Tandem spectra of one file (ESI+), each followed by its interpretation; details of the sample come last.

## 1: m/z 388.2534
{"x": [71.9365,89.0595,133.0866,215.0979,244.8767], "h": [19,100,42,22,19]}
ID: Likely Octaethylene glycol, OCCOCCOCCOCCOCCOCCOCCOCCO (C16H34O9, [M+NH4]+). RT = 0.9 min CE 50.
Ranked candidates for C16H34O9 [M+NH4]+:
Octaethylene glycol, OCCOCCOCCOCCOCCOCCOCCOCCO, p=84%
none of these, p=16%
Fragment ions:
89.0595 = C4H9O2+
133.0866 = C6H13O3+

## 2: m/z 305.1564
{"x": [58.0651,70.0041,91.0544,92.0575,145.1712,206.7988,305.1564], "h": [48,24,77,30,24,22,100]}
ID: The ion is C12H26NaO7+. Another ion of the same compound would help confirm this. RT = 0.9 min CE 50.

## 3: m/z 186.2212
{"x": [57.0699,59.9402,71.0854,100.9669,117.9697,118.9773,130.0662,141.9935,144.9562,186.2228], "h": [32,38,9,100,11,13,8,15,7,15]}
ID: Tentative composition C12H28N+. Much of the strong signal is not assigned to this ion. The spectrum may be mixed. RT = 0.9 min CE 50.

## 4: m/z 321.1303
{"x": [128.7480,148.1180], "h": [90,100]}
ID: The ion is C12H26KO7+. Another ion of the same compound would help confirm this. Much of the strong signal is not assigned to this ion. RT = 0.9 min CE 50.

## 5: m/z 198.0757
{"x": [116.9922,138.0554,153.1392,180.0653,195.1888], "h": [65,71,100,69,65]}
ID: Tentative composition C9H12NO4+. Much of the strong signal is not assigned to this ion. RT = 0.9 min CE 50.

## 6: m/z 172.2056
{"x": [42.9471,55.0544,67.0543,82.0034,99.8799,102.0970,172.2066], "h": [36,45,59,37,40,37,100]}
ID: Tentative composition C11H26N+. RT = 1.0 min CE 50.

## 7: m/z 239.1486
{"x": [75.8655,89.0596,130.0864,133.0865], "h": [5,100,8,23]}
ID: Ion C10H23O6+, likely [M+H]+ of C10H22O6; structure open. RT = 1.0 min CE 50.
Ranked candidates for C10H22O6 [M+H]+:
pentaethylene glycol, OCCOCCOCCOCCOCCO, p=48%
none of these, p=52%
Fragment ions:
89.0596 = C4H9O2+ loss of C6H14O4
133.0865 = C6H13O3+ loss of C4H10O3

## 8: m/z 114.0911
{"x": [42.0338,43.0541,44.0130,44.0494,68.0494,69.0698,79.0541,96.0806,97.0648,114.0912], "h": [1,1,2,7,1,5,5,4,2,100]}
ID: Likely Caprolactam, OC1=NCCCCC1 (C6H11NO, [M+H]+). Class: Lactams. RT = 1.0 min CE 50.
Ranked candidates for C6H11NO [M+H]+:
Caprolactam, OC1=NCCCCC1, p=80%
Cyclohexanone oxime, ON=C1CCCCC1, p=9%
none of these, p=11%
Fragment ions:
42.0338 = C2H4N+ loss of C4H8O
43.0541 = C3H7+ loss of C3H5NO
44.0130 = CH2NO+ loss of C5H10
44.0494 = C2H6N+ loss of C4H6O
68.0494 = C4H6N+ loss of C2H6O
69.0698 = C5H9+ loss of CH3NO
79.0541 = C6H7+ loss of H2O + NH3
96.0806 = C6H10N+ loss of H2O
97.0648 = C6H9O+ loss of NH3
114.0912 = C6H12NO+ precursor

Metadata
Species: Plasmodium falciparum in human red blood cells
Acquired on: Thermo Orbitrap Exploris 240
Run details: health: infected; dose: 41 µM; material: red blood cells; time: 8 h; strain: PfD7-GFP; chromatography: HILIC; Atlantis Premier BEH Z-HILIC (100 x 2.1mm, 1.7um)
Data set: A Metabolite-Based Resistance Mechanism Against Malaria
